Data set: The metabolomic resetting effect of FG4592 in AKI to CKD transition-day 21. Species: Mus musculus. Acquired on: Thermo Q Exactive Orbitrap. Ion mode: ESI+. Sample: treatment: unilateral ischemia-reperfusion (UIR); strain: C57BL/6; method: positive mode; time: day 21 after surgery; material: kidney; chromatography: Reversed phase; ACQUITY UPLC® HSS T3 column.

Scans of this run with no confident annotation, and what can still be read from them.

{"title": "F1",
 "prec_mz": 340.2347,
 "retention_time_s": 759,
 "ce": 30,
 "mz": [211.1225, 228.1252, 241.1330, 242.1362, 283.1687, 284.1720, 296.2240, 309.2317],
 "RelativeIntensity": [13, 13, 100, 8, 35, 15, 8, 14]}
Tentative composition C23H31O2+. The selected precursor is its M+1 isotope peak. The spectrum may be mixed.

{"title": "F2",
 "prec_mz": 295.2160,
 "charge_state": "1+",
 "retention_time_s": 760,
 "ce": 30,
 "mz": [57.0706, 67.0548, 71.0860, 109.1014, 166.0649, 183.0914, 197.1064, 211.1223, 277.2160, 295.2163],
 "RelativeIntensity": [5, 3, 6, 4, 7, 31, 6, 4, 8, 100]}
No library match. Ranked ion formulas (unconfirmed): C20H27N2+ (65% of fragment height). Fragments with one fitting formula: 109.1014 C8H13+, 71.0860 C5H11+, 67.0548 C5H7+.

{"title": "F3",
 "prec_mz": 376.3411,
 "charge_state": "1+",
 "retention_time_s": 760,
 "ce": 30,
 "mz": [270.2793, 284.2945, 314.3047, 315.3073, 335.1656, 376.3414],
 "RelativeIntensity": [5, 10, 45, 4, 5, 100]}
Composition C21H46NO4+; not identified further.

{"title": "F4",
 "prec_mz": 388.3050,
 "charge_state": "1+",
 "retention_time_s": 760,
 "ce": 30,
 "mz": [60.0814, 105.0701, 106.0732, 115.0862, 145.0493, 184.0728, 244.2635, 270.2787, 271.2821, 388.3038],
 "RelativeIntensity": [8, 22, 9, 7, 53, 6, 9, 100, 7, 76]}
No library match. No confident formula. Fragments with one fitting formula: 105.0701 C8H9+.

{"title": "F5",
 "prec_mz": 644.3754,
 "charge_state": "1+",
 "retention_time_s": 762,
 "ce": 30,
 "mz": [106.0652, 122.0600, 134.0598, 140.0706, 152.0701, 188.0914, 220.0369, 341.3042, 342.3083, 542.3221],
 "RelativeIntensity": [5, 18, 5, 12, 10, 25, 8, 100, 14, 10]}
Ion C29H59NO12P+, likely [M+H]+ of C29H58NO12P; structure open.

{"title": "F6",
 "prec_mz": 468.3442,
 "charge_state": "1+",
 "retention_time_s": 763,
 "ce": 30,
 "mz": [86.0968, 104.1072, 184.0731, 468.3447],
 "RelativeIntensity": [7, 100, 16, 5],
 "ion": ["C5H12N+", "C5H14NO+", "C5H15NO4P+", "C23H51NO6P+ precursor"]}
Probably LPC O-15:0, C23H50NO6P, as [M+H]+. Estimated probability 0.83.

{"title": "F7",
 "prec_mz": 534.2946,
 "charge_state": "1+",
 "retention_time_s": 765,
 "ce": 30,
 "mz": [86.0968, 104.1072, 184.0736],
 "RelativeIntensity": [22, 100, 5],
 "ion": ["C5H12N+", "C5H14NO+", ""]}
Probably LPC 16:0, C24H50NO7P, as [M+K]+. Estimated probability 0.81.

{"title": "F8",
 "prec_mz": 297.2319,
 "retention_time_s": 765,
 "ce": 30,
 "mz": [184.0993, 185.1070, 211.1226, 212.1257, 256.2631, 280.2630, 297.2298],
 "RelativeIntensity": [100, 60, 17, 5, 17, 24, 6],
 "ion": ["C12H12N2+•", "C12H13N2+", "C14H15N2+ loss of C6H14", "", "", "", "C20H29N2+ precursor"]}
[M+H]+ of C20H28N2; a weak lead is N-(1-Methylheptyl)-N'-phenyl-1,4-benzenediamine, CCCCCCC(C)Nc1ccc(Nc2ccccc2)cc1 or something close to it. Class: Organonitrogen compounds. Estimated probability 0.65.
Possible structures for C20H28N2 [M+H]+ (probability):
  N-(1-Methylheptyl)-N'-phenyl-1,4-benzenediamine, CCCCCCC(C)Nc1ccc(Nc2ccccc2)cc1: 36%
  1-N-(2-ethylhexyl)-4-N-phenylbenzene-1,4-diamine, CCCCC(CC)CNc1ccc(Nc2ccccc2)cc1: 9%
  1-N-octyl-4-N-phenylbenzene-1,4-diamine, CCCCCCCCNc1ccc(Nc2ccccc2)cc1: 4%
  other: 51%

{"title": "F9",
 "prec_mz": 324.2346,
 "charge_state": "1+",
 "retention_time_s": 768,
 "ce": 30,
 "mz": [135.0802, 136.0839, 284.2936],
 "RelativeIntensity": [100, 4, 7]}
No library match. Ranked ion formulas (unconfirmed): C19H34NOS+ (55% of fragment height). If right, neutral C19H33NOS, [M+H]+. Fragments with one fitting formula: 135.0802 C9H11O+.

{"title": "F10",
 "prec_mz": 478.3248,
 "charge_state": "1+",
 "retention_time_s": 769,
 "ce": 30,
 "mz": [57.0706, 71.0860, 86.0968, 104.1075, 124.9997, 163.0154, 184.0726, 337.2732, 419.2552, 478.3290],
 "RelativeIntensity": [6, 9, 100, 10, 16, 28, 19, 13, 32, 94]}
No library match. No confident formula. Fragments with one fitting formula: 104.1075 C5H14NO+, 86.0968 C5H12N+, 71.0860 C5H11+.

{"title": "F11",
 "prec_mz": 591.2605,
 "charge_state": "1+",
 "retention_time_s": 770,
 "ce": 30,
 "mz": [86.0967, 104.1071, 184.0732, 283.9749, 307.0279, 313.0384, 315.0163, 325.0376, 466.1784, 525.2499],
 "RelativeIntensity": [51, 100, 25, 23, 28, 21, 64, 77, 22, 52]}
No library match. No confident formula. Fragments with one fitting formula: 104.1071 C5H14NO+, 86.0967 C5H12N+. Commonly read as 104.1071 (choline), though other structures fit.

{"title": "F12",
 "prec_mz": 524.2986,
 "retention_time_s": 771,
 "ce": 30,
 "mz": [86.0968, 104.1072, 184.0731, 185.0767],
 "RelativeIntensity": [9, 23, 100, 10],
 "ion": ["C5H12N+", "C5H14NO+", "C5H15NO4P+", ""]}
Tentatively the lipid PC 16:1;O (C24H46NO9P, [M+H]+). Estimated probability 0.69. The spectrum may be mixed.

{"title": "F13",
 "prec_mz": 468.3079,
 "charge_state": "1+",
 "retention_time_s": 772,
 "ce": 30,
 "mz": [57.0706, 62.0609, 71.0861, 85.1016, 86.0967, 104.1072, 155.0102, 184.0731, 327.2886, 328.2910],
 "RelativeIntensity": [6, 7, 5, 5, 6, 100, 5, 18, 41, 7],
 "ion": ["C4H9+", "C2H8NO+", "C5H11+", "C6H13+", "C5H12N+", "C5H14NO+", "C3H8O5P+", "C5H15NO4P+", "", ""]}
Composition C22H47NO7P+; not identified further. Class: Glycerophospholipids. This scan alone may not settle the call. Estimated probability 0.96.

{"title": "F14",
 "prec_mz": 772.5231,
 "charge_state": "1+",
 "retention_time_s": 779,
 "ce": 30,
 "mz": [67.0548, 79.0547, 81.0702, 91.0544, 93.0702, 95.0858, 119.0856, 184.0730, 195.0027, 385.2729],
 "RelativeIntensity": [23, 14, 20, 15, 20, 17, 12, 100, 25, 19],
 "ion": ["C5H7+", "C6H7+", "C6H9+", "C7H7+", "C7H9+", "C7H11+", "C9H11+", "C5H15NO4P+", "", "C18H42O6P+"]}
Tentative composition C45H75NO7P+. Class: Glycerophospholipids. This scan alone may not settle the call. Estimated probability 0.87.

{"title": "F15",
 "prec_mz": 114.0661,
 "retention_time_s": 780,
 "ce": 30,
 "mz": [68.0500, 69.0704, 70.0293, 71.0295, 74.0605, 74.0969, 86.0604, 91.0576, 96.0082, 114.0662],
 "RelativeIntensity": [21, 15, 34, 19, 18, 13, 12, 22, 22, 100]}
Tentative composition C4H8N3O+. This spectrum alone may not be enough to confirm it. The spectrum may be mixed.

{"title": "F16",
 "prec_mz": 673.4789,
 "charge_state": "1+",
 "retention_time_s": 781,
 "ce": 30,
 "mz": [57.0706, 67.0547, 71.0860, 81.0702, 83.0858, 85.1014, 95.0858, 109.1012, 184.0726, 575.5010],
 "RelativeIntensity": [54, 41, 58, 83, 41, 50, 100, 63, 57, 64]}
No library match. No confident formula. Fragments with one fitting formula: 109.1012 C8H13+, 95.0858 C7H11+, 85.1014 C6H13+, 83.0858 C6H11+, 81.0702 C6H9+, 71.0860 C5H11+, 67.0547 C5H7+.

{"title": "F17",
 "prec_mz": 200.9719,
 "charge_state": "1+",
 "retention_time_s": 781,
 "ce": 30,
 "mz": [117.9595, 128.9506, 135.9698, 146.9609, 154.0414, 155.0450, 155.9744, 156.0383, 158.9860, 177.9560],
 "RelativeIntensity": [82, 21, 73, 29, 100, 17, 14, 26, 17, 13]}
Likely inorganic or metal-containing ion. Estimated probability 0.80.

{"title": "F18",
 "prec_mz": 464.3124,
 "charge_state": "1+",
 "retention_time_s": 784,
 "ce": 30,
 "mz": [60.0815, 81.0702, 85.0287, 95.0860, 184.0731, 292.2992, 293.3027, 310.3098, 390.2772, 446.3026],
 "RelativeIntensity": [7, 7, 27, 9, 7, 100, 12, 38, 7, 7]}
Composition C23H47NO6P+; not identified further.

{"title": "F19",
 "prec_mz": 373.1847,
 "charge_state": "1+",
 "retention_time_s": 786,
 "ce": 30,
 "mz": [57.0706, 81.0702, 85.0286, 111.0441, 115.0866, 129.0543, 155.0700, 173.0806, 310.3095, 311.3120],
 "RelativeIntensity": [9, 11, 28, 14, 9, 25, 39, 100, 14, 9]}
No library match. Ranked ion formulas (unconfirmed): C18H29O8+ (55% of fragment height). If right, neutral C18H28O8, [M+H]+. Under C18H29O8+: fragment formulas: 173.0806 C8H13O4+, 155.0700 C8H11O3+, 129.0543 C6H9O3+, 111.0441 C6H7O2+, 85.0286 C4H5O2+, 81.0702 C6H9+, 57.0706 C4H9+.

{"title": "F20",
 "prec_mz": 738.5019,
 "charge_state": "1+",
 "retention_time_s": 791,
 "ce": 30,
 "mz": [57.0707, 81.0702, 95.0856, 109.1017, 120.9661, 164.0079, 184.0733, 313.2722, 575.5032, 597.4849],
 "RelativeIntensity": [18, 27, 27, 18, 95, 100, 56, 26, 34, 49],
 "ion": ["C4H9+", "C6H9+", "C7H11+", "C8H13+", "", "C2H8NNaO4P+", "", "", "", "C37H66NaO4+"]}
Tentative composition C39H74NNaO8P+. This ion alone may not settle the call. Estimated probability 0.79.

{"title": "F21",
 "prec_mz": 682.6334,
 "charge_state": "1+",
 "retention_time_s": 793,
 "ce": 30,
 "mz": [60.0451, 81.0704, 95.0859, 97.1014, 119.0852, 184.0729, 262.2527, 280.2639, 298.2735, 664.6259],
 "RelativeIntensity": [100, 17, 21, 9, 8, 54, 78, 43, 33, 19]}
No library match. No confident formula. Losses from the precursor: H2O to 664.6259. Fragments with one fitting formula: 119.0852 C9H11+, 97.1014 C7H13+, 95.0859 C7H11+, 81.0704 C6H9+.

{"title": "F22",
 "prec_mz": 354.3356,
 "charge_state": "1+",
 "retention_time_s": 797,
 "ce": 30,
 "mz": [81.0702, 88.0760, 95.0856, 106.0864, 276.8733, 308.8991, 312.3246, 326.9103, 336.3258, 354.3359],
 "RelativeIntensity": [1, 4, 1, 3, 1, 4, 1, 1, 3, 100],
 "ion": ["C6H9+", "C4H10NO+", "C7H11+", "C4H12NO2+", "", "", "", "", "C22H42NO+ loss of H2O", "C22H44NO2+ precursor"]}
Composition C22H44NO2+; not identified further. Estimated probability 0.99.

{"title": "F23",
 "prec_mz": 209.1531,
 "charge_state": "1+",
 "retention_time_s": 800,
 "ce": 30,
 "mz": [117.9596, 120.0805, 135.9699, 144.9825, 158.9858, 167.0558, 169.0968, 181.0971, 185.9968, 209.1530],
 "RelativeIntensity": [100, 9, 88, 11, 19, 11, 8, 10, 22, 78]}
Tentative composition C13H21O2+. Some main peaks are unassigned, so the spectrum may be mixed. The spectrum may be mixed.

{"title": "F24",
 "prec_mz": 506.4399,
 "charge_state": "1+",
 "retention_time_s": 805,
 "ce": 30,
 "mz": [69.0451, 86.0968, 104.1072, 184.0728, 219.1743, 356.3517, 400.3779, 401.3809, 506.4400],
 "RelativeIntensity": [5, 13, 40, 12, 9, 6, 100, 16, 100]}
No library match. Ranked ion formulas (unconfirmed): C28H60NO6+ (72% of fragment height). Under C28H60NO6+: main product ions: 400.3779 C24H50NO3+, 356.3517 C22H46NO2+, 219.1743 C15H23O+.

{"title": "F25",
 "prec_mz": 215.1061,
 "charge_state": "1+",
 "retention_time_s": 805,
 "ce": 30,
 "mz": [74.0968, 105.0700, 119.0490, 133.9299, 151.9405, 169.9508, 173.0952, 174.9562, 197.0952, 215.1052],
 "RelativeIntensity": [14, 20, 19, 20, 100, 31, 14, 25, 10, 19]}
Tentative composition C14H15O2+. Some main peaks are unassigned, so the spectrum may be mixed.

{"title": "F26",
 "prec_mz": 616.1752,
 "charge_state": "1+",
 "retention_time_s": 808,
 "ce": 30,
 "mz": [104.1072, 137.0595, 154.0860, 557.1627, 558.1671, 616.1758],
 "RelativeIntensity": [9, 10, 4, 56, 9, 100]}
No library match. Ranked ion formulas (unconfirmed): C35H29F3NO4S+ (88% of fragment height). Fragments with one fitting formula: 154.0860 C8H12NO2+, 104.1072 C5H14NO+. Commonly read as 104.1072 (choline), though other structures fit.

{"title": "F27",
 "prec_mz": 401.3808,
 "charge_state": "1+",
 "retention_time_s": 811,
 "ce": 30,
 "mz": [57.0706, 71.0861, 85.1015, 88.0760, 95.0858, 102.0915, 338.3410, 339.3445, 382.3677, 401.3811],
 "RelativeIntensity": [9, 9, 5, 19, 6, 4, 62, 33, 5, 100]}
Composition C24H50NO3+; not identified further. The selected precursor is its M+1 isotope peak.

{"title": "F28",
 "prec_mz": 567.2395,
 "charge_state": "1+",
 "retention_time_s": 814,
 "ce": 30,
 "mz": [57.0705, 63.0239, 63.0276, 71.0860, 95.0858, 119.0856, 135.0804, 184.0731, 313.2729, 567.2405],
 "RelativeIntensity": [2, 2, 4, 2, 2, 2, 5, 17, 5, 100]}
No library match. No confident formula. Fragments with one fitting formula: 135.0804 C9H11O+, 119.0856 C9H11+, 95.0858 C7H11+, 71.0860 C5H11+.

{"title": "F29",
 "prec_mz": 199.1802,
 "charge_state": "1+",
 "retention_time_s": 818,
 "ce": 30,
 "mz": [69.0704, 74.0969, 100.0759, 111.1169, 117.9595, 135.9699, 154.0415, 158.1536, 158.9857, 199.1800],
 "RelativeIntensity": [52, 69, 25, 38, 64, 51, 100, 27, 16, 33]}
Tentative composition C11H23N2O+. This scan alone may not settle the call.

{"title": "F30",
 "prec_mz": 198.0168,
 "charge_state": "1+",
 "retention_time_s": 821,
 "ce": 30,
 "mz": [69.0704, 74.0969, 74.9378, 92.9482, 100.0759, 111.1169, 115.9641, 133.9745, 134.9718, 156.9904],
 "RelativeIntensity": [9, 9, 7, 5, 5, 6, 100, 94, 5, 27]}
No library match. No confident formula.

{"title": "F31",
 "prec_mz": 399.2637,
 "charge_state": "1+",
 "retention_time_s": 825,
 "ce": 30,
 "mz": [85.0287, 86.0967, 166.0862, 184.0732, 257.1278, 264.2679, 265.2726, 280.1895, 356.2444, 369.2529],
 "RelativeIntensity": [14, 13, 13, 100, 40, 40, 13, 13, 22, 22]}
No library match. No confident formula. Fragments with one fitting formula: 86.0967 C5H12N+, 85.0287 C4H5O2+.

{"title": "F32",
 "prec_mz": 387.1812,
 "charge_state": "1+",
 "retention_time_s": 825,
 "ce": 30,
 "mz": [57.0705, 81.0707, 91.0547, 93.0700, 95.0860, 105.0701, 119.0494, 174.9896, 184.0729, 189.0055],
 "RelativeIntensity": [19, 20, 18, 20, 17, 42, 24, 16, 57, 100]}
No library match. No confident formula. Fragments with one fitting formula: 105.0701 C8H9+, 95.0860 C7H11+, 93.0700 C7H9+, 91.0547 C7H7+, 57.0705 C4H9+. Commonly read as 91.0547 (benzyl or tropylium), though other structures fit.

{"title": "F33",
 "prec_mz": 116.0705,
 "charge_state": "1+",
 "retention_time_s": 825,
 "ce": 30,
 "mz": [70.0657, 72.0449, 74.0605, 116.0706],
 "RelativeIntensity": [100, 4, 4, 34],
 "ion": ["C4H8N+ loss of CH2O2", "C3H6NO+ loss of C2H4O", "C3H8NO+ loss of C2H2O", "C5H10NO2+ precursor"]}
Ion C5H10NO2+, likely [M+H]+ of C5H9NO2; structure open. Class: Carboxylic acids and derivatives. Estimated probability 0.87.
Possible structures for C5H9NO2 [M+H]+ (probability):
  Proline, O=C(O)C1CCCN1: 45%
  other: 55%

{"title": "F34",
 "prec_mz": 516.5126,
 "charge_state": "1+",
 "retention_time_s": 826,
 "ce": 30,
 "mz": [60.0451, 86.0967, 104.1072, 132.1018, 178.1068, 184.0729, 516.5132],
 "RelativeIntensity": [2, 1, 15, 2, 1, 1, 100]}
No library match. Ranked ion formulas (unconfirmed): C35H66NO+ (45% of fragment height). Under C35H66NO+: main product ions: 104.1072 C5H14NO+, 86.0967 C5H12N+, 60.0451 C2H6NO+.
